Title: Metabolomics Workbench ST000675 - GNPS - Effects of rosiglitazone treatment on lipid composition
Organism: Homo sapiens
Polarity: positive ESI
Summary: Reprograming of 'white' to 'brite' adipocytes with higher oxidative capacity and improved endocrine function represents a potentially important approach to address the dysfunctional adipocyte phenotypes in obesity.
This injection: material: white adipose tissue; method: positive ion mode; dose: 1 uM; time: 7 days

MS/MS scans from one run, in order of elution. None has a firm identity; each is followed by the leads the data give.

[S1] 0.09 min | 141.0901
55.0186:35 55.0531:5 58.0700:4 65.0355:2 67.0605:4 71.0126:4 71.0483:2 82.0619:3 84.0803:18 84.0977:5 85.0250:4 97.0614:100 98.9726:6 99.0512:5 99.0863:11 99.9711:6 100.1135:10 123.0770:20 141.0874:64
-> By mass alone: 84.0803 C5H10N+, 55.0186 C3H3O+. No confident formula. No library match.

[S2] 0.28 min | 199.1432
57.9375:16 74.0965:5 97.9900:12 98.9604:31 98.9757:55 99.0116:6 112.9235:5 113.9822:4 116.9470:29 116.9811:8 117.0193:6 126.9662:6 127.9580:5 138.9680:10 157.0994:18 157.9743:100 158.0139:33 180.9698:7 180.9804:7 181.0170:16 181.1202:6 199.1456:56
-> By mass alone: 74.0965 C4H12N+. No confident formula. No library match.

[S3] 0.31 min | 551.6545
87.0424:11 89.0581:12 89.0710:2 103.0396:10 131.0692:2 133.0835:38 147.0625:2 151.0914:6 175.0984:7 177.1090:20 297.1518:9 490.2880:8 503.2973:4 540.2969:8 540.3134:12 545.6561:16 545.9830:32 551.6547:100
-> By mass alone: 103.0396 C4H7O3+, 89.0710 C3H9N2O+. No confident formula. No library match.

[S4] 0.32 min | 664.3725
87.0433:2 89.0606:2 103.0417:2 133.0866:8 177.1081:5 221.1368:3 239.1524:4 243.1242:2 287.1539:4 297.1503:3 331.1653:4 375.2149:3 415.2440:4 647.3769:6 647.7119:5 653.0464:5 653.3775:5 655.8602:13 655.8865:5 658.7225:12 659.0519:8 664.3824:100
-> By mass alone: 133.0866 C6H13O3+, 89.0606 C4H9O2+, 87.0433 C4H7O2+. No confident formula. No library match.

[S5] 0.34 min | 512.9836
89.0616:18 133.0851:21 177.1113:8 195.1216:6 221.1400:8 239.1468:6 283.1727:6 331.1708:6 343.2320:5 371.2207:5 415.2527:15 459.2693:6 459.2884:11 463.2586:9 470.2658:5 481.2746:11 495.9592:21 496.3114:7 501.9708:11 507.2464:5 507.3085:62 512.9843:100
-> Losses from the precursor: NH3 to 495.9592. No confident formula. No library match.

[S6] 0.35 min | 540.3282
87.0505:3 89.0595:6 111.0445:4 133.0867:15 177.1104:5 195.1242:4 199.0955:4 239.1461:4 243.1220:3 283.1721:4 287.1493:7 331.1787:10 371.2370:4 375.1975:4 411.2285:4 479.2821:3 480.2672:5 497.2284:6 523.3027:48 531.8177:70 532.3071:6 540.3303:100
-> Losses from the precursor: NH3 to 523.3027. By mass alone: 133.0867 C6H13O3+, 111.0445 C6H7O2+, 89.0595 C4H9O2+. No confident formula. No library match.

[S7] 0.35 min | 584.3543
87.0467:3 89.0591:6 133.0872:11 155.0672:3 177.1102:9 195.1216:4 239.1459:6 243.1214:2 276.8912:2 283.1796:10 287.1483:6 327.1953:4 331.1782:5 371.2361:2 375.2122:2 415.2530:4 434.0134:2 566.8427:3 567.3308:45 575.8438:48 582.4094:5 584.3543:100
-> Losses from the precursor: NH3 to 567.3308. By mass alone: 89.0591 C4H9O2+. No confident formula. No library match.

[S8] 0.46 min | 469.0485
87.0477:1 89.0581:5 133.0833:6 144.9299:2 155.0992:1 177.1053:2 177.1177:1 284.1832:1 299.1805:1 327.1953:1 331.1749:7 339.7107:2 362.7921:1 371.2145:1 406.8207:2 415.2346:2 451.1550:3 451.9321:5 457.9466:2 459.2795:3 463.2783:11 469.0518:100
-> Best ion formula, uncertain: C25H18KO5S+. Another ion of the same compound would help confirm this.
